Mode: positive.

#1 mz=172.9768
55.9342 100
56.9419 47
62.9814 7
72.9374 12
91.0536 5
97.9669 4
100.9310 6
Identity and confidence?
Likely inorganic or metal-containing ion. Estimated probability 0.80. RT = 190 s

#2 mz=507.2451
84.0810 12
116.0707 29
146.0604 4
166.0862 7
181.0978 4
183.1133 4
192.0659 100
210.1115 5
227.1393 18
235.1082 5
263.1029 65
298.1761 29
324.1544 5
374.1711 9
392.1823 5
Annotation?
By mass alone: 166.0862 C9H12NO2+, 116.0707 C5H10NO2+, 84.0810 C5H10N+. RT = 190 s

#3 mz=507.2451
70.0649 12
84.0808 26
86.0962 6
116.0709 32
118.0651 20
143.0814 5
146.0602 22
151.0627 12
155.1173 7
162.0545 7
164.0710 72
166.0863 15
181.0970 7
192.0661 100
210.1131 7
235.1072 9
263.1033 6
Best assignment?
Best ion formula, uncertain: C24H35N4O8+. The call may need more than this one scan. Estimated probability 0.62. RT = 190 s.
Assigned peaks: 70.0649 = C4H8N+ | 84.0808 = C5H10N+ | 86.0962 = C5H12N+ | 116.0709 = C5H10NO2+ | 118.0651 = C8H8N+ | 143.0814 = C6H11N2O2+ | 146.0602 = C9H8NO+ | 151.0627 = C8H9NO2+• | 155.1173 = C8H15N2O+ | 162.0545 = C9H8NO2+ | 164.0710 = C9H10NO2+ | 166.0863 = C9H12NO2+ | 181.0970 = C9H13N2O2+ | 235.1072 = C12H15N2O3+
Structure candidates for C24H34N4O8 [M+H]+, most likely first: CC(C)C(NC(=O)C1CCCN1C(=O)C(N)Cc1ccc(O)cc1)C(=O)NC(CCC(=O)O)C(=O)O (in silico) 11% | not listed 89%

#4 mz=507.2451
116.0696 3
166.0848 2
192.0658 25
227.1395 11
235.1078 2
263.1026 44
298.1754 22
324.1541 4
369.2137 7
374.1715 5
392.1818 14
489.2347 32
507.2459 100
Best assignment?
Losses from the precursor: H2O to 489.2347. By mass alone: 116.0696 C5H10NO2+. Ranked ion formulas (unconfirmed): C24H35N4O8+ 0.38; C27H36N2NaO6+ 0.18. RT = 191 s

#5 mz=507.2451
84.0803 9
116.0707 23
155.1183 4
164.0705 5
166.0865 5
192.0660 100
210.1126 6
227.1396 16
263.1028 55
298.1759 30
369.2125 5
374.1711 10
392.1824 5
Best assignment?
By mass alone: 116.0707 C5H10NO2+, 84.0803 C5H10N+. RT = 191 s

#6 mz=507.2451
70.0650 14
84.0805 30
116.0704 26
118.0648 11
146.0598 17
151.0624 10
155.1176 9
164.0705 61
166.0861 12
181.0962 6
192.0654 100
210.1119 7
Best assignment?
Best ion formula, uncertain: C24H35N4O8+. The call may need more than this one scan. Estimated probability 0.63. RT = 191 s.
Assigned peaks: 70.0650 = C4H8N+ | 84.0805 = C5H10N+ | 116.0704 = C5H10NO2+ | 118.0648 = C8H8N+ | 146.0598 = C9H8NO+ | 155.1176 = C8H15N2O+ | 164.0705 = C9H10NO2+ | 166.0861 = C9H12NO2+ | 181.0962 = C9H13N2O2+ | 192.0654 = C10H10NO3+ | 210.1119 = C11H16NO3+
Structure candidates for C24H34N4O8 [M+H]+, most likely first: CC(C)C(NC(=O)C1CCCN1C(=O)C(N)Cc1ccc(O)cc1)C(=O)NC(CCC(=O)O)C(=O)O (in silico) 11% | not listed 89%

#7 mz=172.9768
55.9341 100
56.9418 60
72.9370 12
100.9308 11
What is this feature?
Likely inorganic or metal-containing ion. Estimated probability 0.80. RT = 192 s

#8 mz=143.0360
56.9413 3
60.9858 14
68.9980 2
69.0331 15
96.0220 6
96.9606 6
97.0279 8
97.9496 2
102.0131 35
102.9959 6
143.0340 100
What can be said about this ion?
Unassigned. RT = 193 s

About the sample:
Organism or sample type: Aspergillus section Flavi
MS platform: Agilent Quadrupole Time-of-Flight LC/MS
Medium: Czapek yeast agar (CYA)
Extract: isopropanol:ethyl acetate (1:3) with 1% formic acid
Time: 7 days
Material: agar culture plugs
Data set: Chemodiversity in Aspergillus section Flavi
